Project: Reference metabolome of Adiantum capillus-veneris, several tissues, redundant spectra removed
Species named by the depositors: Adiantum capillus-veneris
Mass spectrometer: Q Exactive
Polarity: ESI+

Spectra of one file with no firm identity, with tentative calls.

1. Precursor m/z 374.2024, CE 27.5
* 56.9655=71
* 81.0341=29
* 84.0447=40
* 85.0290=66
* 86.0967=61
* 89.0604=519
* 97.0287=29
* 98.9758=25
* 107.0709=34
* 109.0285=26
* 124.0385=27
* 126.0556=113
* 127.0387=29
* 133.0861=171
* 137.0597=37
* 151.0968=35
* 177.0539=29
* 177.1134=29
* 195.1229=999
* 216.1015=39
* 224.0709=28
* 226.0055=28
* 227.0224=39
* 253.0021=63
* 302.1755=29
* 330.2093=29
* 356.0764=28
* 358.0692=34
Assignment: [M+NH4]+ of C14H28O10; a weak lead is OCCOCCOCCOCCOC1OC(CO)C(O)C(O)C1O or something close to it. Class: Organooxygen compounds.
Peak formulas, by exact mass: 195.1229: C8H19O5+ (loss of C6H13NO5) | 133.0861: C6H13O3+ | 89.0604: C4H9O2+ | 85.0290: C4H5O2+
Structure candidates for C14H28O10 [M+NH4]+, most likely first: OCCOCCOCCOCCOC1OC(CO)C(O)C(O)C1O 0.65 | not listed 0.35

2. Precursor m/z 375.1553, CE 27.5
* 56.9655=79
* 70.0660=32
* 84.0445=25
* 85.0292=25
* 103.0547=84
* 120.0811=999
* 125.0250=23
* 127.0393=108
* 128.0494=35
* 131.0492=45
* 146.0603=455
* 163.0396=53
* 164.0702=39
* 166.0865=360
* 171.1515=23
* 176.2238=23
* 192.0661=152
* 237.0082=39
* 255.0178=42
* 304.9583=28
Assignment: Best ion formula, uncertain: C19H23N2O6+. Class: Carboxylic acids and derivatives.
Peak formulas, by exact mass: 192.0661: C10H10NO3+ (loss of C9H13NO3) | 166.0865: C9H12NO2+ | 163.0396: C9H7O3+ | 146.0603: C9H8NO+ | 131.0492: C9H7O+ | 127.0393: C6H7O3+ | 120.0811: C8H10N+ | 103.0547: C8H7+

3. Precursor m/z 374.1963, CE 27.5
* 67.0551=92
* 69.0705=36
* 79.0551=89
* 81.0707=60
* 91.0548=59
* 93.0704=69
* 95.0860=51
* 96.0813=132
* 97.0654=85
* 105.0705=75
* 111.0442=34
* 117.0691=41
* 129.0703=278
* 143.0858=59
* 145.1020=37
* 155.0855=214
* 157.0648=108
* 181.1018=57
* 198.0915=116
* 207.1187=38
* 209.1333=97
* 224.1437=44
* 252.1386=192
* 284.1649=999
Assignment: Best ion formula, uncertain: C21H28NO5+.
Peak formulas, by exact mass: 284.1649: C18H22NO2+ (loss of C3H6O3) | 252.1386: C17H18NO+ (loss of C4H10O4) | 224.1437: C16H18N+ (loss of C5H10O5) | 209.1333: C16H17+ (loss of C5H11NO5) | 198.0915: C13H12NO+ (loss of C8H16O4) | 181.1018: C14H13+ (loss of C7H15NO5) | 157.0648: C11H9O+ | 155.0855: C12H11+ | 143.0858: C11H11+ | 129.0703: C10H9+ | 105.0705: C8H9+ | 97.0654: C6H9O+ | 96.0813: C6H10N+ | 95.0860: C7H11+ | 93.0704: C7H9+ | 91.0548: C7H7+ | 81.0707: C6H9+ | 79.0551: C6H7+ | 67.0551: C5H7+

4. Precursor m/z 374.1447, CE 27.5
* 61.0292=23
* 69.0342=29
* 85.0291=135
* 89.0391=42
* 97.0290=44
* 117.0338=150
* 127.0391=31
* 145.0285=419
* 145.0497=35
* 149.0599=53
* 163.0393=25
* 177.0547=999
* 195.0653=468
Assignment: [M+NH4]+ of C16H20O9; a weak lead is COc1cc(C=CC(=O)O)ccc1OC1OC(CO)C(O)C(O)C1O or something close to it. Class: Organooxygen compounds.
Peak formulas, by exact mass: 195.0653: C10H11O4+ (loss of C6H13NO5) | 177.0547: C10H9O3+ (loss of C6H15NO6) | 149.0599: C9H9O2+ | 145.0285: C9H5O2+ | 117.0338: C8H5O+ | 97.0290: C5H5O2+ | 89.0391: C7H5+ | 85.0291: C4H5O2+
Structure candidates for C16H20O9 [M+NH4]+, most likely first: COc1cc(C=CC(=O)O)ccc1OC1OC(CO)C(O)C(O)C1O 0.61 | Feruloyl Hexoside, COc1cc(C=CC(=O)OC2OC(CO)C(O)C(O)C2O)ccc1O 0.12 | not listed 0.27

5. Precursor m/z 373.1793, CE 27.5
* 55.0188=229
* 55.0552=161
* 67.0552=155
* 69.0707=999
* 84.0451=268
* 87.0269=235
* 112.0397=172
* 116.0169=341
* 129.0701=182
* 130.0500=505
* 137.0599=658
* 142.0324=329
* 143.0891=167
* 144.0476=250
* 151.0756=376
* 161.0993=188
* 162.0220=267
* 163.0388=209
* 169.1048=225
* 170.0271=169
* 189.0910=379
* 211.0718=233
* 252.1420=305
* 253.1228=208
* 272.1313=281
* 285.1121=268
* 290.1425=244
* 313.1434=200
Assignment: Small ions: 130.0500 C5H8NO3+, 129.0701 C10H9+, 112.0397 C5H6NO2+.

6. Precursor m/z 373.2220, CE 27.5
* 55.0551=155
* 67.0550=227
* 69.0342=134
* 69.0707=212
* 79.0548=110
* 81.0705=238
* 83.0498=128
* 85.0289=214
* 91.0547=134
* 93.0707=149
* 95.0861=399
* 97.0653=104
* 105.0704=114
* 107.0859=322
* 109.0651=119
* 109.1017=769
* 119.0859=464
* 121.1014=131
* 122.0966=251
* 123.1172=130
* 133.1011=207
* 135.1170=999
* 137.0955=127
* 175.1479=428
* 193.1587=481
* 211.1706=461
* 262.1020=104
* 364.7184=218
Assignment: Likely formula C19H32O7 ([M+H]+, ion C19H33O7+). Class: Fatty Acyls.
Peak formulas, by exact mass: 211.1706: C13H23O2+ (loss of C6H10O5) | 193.1587: C13H21O+ (loss of C6H12O6) | 175.1479: C13H19+ (loss of C6H14O7) | 137.0955: C9H13O+ | 135.1170: C10H15+ | 133.1011: C10H13+ | 123.1172: C9H15+ | 121.1014: C9H13+ | 119.0859: C9H11+ | 109.1017: C8H13+ | 109.0651: C7H9O+ | 107.0859: C8H11+ | 105.0704: C8H9+ | 97.0653: C6H9O+ | 95.0861: C7H11+ | 93.0707: C7H9+ | 91.0547: C7H7+ | 85.0289: C4H5O2+ | 83.0498: C5H7O+ | 81.0705: C6H9+ | 79.0548: C6H7+ | 69.0707: C5H9+ | 69.0342: C4H5O+ | 67.0550: C5H7+ | 55.0551: C4H7+
Structure candidates for C19H32O7 [M+H]+, most likely first: CC1=CC(=O)CC(C)(C)C1CCC(C)OC1OC(CO)C(O)C(O)C1O 0.12 | not listed 0.88

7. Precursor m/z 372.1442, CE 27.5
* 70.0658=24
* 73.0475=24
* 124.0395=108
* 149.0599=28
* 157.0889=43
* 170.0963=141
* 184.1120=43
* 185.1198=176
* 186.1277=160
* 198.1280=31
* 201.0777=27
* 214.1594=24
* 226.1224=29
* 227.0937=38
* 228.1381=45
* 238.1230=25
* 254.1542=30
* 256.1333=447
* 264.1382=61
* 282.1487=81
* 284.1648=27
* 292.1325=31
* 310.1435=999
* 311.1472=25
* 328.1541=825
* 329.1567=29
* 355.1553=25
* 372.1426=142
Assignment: Likely formula C20H21NO6 ([M+H]+, ion C20H22NO6+).
Peak formulas, by exact mass: 372.1426: C20H22NO6+ (precursor) | 328.1541: C19H22NO4+ (loss of CO2) | 310.1435: C19H20NO3+ (loss of CH2O3) | 282.1487: C18H20NO2+ (loss of C2H2O4) | 264.1382: C18H18NO+ (loss of C2H4O5) | 256.1333: C16H18NO2+ (loss of C4H4O4) | 228.1381: C15H18NO+ (loss of C5H4O5) | 186.1277: C13H16N+ (loss of C7H6O6) | 185.1198: C13H15N+• | 184.1120: C13H14N+ (loss of C7H8O6) | 170.0963: C12H12N+ | 124.0395: C6H6NO2+

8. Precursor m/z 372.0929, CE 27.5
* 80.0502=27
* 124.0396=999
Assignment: Best ion formula, uncertain: C15H18NO10+.
Peak formulas, by exact mass: 124.0396: C6H6NO2+

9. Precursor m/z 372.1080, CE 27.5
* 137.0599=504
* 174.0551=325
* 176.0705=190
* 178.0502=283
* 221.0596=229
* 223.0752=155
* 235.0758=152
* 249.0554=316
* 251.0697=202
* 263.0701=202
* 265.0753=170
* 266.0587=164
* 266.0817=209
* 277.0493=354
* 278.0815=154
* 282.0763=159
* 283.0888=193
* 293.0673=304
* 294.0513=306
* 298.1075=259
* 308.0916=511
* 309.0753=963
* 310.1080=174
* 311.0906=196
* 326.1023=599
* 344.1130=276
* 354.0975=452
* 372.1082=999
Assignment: Likely formula C19H17NO7 ([M+H]+, ion C19H18NO7+).
Peak formulas, by exact mass: 372.1082: C19H18NO7+ (precursor) | 354.0975: C19H16NO6+ (loss of H2O) | 344.1130: C18H18NO6+ (loss of CO) | 326.1023: C18H16NO5+ (loss of CH2O2) | 310.1080: C18H16NO4+ (loss of CH2O3) | 308.0916: C18H14NO4+ (loss of CH2O2 + H2O) | 298.1075: C17H16NO4+ (loss of C2H2O3) | 282.0763: C16H12NO4+ (loss of C3H6O3) | 278.0815: C17H12NO3+ (loss of C2H6O4) | 277.0493: C17H9O4+ (loss of C2H9NO3) | 266.0817: C16H12NO3+ (loss of C3H6O4) | 266.0587: C16H10O4+• | 263.0701: C17H11O3+ (loss of C2H7NO4) | 249.0554: C16H9O3+ (loss of C3H9NO4) | 235.0758: C16H11O2+ (loss of C3H7NO5) | 223.0752: C15H11O2+ (loss of C4H7NO5) | 221.0596: C15H9O2+ (loss of C4H9NO5) | 178.0502: C9H8NO3+ (loss of C10H10O4) | 176.0705: C10H10NO2+ (loss of C9H8O5) | 174.0551: C10H8NO2+ (loss of C9H10O5) | 137.0599: C8H9O2+

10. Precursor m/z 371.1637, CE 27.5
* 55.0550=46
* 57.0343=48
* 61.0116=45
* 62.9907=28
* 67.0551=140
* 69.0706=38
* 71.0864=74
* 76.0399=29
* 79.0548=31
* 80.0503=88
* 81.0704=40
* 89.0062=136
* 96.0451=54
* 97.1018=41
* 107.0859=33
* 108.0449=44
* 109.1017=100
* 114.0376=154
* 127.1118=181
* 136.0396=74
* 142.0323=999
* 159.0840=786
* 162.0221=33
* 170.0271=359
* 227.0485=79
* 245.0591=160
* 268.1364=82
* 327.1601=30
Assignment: Best ion formula, uncertain: C17H27N2O5S+.
Peak formulas, by exact mass: 268.1364: C14H22NO2S+ (loss of C3H5NO3) | 245.0591: C9H13N2O4S+ (loss of C8H14O) | 227.0485: C9H11N2O3S+ (loss of C8H16O2) | 170.0271: C7H8NO2S+ | 159.0840: C8H15OS+ | 142.0323: C6H8NOS+ | 136.0396: C7H6NO2+ | 127.1118: C8H15O+ | 114.0376: C5H8NS+ | 109.1017: C8H13+ | 108.0449: C6H6NO+ | 97.1018: C7H13+ | 96.0451: C5H6NO+ | 89.0062: C3H5OS+ | 81.0704: C6H9+ | 80.0503: C5H6N+ | 71.0864: C5H11+ | 67.0551: C5H7+ | 61.0116: C2H5S+ | 57.0343: C3H5O+ | 55.0550: C4H7+

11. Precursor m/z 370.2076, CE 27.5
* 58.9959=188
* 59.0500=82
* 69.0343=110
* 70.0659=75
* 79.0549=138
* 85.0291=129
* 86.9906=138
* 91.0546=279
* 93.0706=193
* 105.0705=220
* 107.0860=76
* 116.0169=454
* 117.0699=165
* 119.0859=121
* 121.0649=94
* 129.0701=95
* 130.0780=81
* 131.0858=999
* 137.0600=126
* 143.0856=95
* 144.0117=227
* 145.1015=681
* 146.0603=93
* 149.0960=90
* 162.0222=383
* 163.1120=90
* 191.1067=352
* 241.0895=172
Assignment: Small ions: 163.1120 C11H15O+, 149.0960 C10H13O+, 145.1015 C11H13+, 143.0856 C11H11+, 137.0600 C8H9O2+, 131.0858 C10H11+, 129.0701 C10H9+, 121.0649 C8H9O+, 119.0859 C9H11+, 117.0699 C9H9+, 107.0860 C8H11+, 105.0705 C8H9+, 93.0706 C7H9+, 91.0546 C7H7+, 85.0291 C4H5O2+.

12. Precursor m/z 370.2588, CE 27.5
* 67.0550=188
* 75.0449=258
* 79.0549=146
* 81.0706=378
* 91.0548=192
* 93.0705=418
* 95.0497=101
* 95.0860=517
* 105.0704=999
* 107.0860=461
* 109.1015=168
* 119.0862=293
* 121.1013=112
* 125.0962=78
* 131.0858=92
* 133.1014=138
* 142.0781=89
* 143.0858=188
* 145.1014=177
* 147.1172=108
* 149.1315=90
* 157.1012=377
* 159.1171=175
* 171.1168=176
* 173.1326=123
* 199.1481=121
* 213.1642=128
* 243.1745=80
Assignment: Likely formula C20H32O5 ([M+NH4]+, ion C20H36NO5+).
Peak formulas, by exact mass: 243.1745: C17H23O+ (loss of C3H13NO4) | 199.1481: C15H19+ (loss of C5H17NO5) | 173.1326: C13H17+ (loss of C7H19NO5) | 171.1168: C13H15+ (loss of C7H21NO5) | 159.1171: C12H15+ | 157.1012: C12H13+ | 147.1172: C11H15+ | 145.1014: C11H13+ | 143.0858: C11H11+ | 133.1014: C10H13+ | 131.0858: C10H11+ | 125.0962: C8H13O+ | 121.1013: C9H13+ | 119.0862: C9H11+ | 109.1015: C8H13+ | 107.0860: C8H11+ | 105.0704: C8H9+ | 95.0860: C7H11+ | 95.0497: C6H7O+ | 93.0705: C7H9+ | 91.0548: C7H7+ | 81.0706: C6H9+ | 79.0549: C6H7+ | 75.0449: C3H7O2+ | 67.0550: C5H7+

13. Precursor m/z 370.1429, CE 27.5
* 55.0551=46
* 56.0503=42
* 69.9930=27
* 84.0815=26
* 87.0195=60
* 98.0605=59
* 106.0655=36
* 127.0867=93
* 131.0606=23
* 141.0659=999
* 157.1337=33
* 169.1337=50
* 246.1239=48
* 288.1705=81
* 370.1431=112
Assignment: Best ion formula, uncertain: C16H24N3O5S+.
Peak formulas, by exact mass: 370.1431: C16H24N3O5S+ (precursor) | 288.1705: C16H22N3O2+ (loss of H2O3S) | 246.1239: C13H16N3O2+ (loss of C3H8O3S) | 169.1337: C9H17N2O+ | 141.0659: C6H9N2O2+ | 127.0867: C6H11N2O+ | 98.0605: C5H8NO+ | 87.0195: C2H3N2O2+ | 56.0503: C3H6N+ | 55.0551: C4H7+

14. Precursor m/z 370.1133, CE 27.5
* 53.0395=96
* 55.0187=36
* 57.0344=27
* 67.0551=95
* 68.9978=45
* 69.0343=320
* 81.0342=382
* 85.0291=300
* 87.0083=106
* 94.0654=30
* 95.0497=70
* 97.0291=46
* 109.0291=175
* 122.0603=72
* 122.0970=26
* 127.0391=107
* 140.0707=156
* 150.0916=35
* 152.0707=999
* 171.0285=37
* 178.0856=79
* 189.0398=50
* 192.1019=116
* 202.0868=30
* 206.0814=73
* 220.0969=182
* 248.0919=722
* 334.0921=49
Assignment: Best ion formula, uncertain: C16H20NO9+.
Peak formulas, by exact mass: 334.0921: C16H16NO7+ (loss of 2 H2O) | 248.0919: C13H14NO4+ (loss of C3H6O5) | 220.0969: C12H14NO3+ (loss of C4H6O6) | 206.0814: C11H12NO3+ (loss of C5H8O6) | 192.1019: C11H14NO2+ (loss of C5H6O7) | 189.0398: C7H9O6+ (loss of C9H11NO3) | 152.0707: C8H10NO2+ | 140.0707: C7H10NO2+ | 127.0391: C6H7O3+ | 122.0603: C7H8NO+ | 109.0291: C6H5O2+ | 97.0291: C5H5O2+ | 95.0497: C6H7O+ | 87.0083: C3H3O3+ | 85.0291: C4H5O2+ | 81.0342: C5H5O+ | 69.0343: C4H5O+ | 68.9978: C3HO2+ | 67.0551: C5H7+ | 53.0395: C4H5+

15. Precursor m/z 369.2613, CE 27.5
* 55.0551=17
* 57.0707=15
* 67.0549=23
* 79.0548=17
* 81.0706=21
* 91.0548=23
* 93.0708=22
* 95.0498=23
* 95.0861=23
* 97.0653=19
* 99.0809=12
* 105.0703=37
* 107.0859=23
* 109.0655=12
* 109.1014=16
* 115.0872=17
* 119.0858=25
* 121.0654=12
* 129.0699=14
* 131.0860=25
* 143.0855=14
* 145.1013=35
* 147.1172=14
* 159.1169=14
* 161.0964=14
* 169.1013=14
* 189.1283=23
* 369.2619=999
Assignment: Small ions: 169.1013 C13H13+, 159.1169 C12H15+, 147.1172 C11H15+, 145.1013 C11H13+, 143.0855 C11H11+, 131.0860 C10H11+, 129.0699 C10H9+, 121.0654 C8H9O+, 119.0858 C9H11+, 115.0872 C5H11N2O+, 109.1014 C8H13+, 109.0655 C7H9O+, 107.0859 C8H11+, 105.0703 C8H9+, 99.0809 C6H11O+, 97.0653 C6H9O+, 95.0861 C7H11+, 95.0498 C6H7O+, 91.0548 C7H7+, 79.0548 C6H7+.
